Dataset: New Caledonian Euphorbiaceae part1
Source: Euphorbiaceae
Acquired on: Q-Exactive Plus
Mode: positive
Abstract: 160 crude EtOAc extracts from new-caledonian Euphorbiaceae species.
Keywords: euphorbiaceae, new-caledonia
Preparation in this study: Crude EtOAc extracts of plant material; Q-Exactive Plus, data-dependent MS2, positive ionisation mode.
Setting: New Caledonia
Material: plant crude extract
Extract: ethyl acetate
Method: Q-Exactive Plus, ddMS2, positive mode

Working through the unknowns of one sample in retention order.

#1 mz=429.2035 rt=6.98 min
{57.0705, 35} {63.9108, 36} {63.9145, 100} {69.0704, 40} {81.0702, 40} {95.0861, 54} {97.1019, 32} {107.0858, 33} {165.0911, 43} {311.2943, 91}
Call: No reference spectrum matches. No confident formula. Small ions: 107.0858 C8H11+, 95.0861 C7H11+, 81.0702 C6H9+, 69.0704 C5H9+.

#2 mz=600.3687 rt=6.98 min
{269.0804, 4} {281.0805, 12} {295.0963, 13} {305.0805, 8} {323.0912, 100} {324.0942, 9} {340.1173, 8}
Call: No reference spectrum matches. No confident formula.

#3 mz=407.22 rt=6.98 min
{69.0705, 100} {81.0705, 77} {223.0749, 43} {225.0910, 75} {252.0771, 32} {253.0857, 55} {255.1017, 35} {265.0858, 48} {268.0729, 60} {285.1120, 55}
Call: Likely metal adduct ion. Confidence 0.67.
